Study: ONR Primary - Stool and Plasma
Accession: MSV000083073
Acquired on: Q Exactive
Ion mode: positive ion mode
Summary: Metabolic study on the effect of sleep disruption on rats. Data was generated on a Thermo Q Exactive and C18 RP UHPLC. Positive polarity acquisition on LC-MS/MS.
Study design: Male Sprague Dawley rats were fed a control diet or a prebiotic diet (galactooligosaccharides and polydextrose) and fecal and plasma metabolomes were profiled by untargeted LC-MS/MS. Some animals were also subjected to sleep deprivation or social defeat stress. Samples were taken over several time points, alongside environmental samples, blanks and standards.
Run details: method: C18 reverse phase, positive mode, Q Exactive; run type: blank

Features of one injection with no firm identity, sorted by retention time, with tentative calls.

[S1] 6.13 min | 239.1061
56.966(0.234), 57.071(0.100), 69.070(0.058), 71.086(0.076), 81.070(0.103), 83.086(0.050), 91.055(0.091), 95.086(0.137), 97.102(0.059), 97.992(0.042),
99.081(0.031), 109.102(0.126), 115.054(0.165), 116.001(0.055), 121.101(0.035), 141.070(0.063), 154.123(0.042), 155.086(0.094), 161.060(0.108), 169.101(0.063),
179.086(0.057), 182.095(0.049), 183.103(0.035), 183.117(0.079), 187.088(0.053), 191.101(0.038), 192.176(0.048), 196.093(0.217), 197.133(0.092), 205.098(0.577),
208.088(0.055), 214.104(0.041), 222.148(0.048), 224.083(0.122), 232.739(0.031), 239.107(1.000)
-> Mass differences fit C6H6 to 161.060. Low-mass fragments fit 155.086 C12H11+, 115.054 C9H7+, 109.102 C8H13+, 99.081 C6H11O+, 97.102 C7H13+, 95.086 C7H11+, 91.055 C7H7+, 83.086 C6H11+, 81.070 C6H9+, 69.070 C5H9+. Possible markers: 91.055 (benzyl or tropylium).

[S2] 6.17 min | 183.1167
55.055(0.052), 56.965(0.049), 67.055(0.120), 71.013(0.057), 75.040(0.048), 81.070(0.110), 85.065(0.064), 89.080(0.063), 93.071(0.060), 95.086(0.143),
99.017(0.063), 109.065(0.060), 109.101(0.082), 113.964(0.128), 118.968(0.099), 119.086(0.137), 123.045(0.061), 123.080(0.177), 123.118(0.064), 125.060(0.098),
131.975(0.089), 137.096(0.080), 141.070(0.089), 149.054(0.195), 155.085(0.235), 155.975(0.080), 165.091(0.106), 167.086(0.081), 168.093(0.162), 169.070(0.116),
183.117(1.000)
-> Ion formula probably C14H15+.

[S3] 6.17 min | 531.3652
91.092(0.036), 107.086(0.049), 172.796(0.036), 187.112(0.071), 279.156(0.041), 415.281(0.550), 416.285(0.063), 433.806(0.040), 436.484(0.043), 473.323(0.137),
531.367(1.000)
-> Ion formula probably C30H52NaO6+.

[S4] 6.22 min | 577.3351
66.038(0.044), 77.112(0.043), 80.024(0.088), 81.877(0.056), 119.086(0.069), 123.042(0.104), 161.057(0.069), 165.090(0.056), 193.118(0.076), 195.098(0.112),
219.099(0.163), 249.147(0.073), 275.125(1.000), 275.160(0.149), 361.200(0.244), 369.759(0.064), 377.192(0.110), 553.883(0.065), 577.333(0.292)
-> Low-mass fragments fit 119.086 C9H11+, 80.024 C3H2N3+.

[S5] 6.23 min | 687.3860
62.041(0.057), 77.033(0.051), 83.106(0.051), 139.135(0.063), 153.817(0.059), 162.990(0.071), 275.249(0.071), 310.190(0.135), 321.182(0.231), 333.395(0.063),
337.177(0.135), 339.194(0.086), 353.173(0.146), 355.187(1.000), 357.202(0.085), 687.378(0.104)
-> Ion formula probably C40H56NaO8+.

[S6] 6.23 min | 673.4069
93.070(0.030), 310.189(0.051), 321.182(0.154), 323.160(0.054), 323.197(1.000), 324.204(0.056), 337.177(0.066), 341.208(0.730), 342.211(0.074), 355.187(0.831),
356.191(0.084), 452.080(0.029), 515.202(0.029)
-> Likely formula C40H58O7 ([M+Na]+, ion C40H58NaO7+).

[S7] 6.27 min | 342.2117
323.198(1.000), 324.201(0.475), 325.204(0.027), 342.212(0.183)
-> Likely formula C20H30O3 ([M+Na]+, ion C20H30NaO3+). The selected precursor is its M+1 isotope peak. Estimated probability 0.82.

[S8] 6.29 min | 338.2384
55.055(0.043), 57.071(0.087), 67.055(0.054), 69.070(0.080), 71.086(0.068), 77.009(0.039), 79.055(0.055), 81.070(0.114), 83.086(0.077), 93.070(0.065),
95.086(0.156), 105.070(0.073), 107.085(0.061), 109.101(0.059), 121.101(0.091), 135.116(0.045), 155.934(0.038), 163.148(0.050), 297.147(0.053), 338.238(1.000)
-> Low-mass fragments fit 121.101 C9H13+, 109.101 C8H13+, 107.085 C8H11+, 105.070 C8H9+, 95.086 C7H11+, 93.070 C7H9+, 83.086 C6H11+, 81.070 C6H9+, 71.086 C5H11+, 69.070 C5H9+.

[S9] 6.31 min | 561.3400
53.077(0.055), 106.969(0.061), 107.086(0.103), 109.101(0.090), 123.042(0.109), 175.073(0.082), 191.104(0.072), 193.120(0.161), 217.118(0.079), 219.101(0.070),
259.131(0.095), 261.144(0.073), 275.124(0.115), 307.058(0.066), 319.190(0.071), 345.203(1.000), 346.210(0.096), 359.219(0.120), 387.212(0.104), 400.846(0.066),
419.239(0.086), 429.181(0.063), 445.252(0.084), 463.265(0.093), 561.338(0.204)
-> Low-mass fragments fit 109.101 C8H13+, 107.086 C8H11+.

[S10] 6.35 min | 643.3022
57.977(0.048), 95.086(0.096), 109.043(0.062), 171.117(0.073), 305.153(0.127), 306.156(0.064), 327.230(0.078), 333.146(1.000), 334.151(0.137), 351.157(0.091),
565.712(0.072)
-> Ion formula probably C40H44NaO6+. Estimated probability 0.86.
Annotated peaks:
- 351.157 C20H24NaO4+
- 333.146 C20H22NaO3+
- 327.230 C20H32NaO2+
- 171.117 C13H15+
- 95.086 C7H11+

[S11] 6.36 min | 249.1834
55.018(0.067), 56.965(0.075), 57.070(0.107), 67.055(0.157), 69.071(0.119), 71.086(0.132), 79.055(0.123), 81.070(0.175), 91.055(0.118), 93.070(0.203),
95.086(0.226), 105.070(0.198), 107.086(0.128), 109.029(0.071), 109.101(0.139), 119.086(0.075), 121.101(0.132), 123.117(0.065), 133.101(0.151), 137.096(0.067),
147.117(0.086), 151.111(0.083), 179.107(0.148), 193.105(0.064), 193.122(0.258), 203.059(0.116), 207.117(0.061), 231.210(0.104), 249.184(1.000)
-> Low-mass fragments fit 147.117 C11H15+, 137.096 C9H13O+, 133.101 C10H13+, 123.117 C9H15+, 121.101 C9H13+, 119.086 C9H11+, 109.101 C8H13+, 109.029 C6H5O2+, 107.086 C8H11+, 105.070 C8H9+, 95.086 C7H11+, 93.070 C7H9+, 91.055 C7H7+, 81.070 C6H9+, 67.055 C5H7+. Possible markers: 91.055 (benzyl or tropylium).

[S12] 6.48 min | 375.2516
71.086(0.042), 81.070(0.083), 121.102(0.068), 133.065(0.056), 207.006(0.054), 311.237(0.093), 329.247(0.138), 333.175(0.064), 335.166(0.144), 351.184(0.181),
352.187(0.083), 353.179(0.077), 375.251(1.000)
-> Ion formula probably C21H36NaO4+. Another ion of the same compound would help confirm this.

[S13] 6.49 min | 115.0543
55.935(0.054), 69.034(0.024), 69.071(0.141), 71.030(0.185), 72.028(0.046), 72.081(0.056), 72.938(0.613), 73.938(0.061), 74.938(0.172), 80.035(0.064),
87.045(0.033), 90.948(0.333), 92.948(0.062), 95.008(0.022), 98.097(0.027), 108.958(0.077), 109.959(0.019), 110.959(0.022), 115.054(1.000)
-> Ion formula probably C9H7+. Another ion of the same compound would help confirm this. Much of the strong signal is not assigned to this ion.

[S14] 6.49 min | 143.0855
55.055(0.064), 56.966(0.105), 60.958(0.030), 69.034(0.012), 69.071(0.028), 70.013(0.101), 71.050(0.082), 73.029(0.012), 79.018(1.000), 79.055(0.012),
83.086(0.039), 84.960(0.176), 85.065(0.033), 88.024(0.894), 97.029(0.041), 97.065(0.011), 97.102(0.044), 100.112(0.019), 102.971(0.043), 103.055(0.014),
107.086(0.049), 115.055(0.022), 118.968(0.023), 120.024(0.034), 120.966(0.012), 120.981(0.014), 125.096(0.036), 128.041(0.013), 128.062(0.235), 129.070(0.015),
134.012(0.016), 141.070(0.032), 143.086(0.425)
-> Ion formula probably C11H11+. Possibly formed in the source. Much of the strong signal is not assigned to this ion.

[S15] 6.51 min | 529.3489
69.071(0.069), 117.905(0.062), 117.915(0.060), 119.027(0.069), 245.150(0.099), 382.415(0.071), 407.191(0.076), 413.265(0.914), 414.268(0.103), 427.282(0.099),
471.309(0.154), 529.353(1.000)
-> Ion formula probably C30H50NaO6+. A better scan would help confirm this.

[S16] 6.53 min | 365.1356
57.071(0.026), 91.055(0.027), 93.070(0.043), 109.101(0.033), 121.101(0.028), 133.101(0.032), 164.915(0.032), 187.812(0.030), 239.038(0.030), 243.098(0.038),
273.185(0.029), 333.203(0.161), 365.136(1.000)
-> Low-mass fragments fit 133.101 C10H13+, 109.101 C8H13+, 93.070 C7H9+.
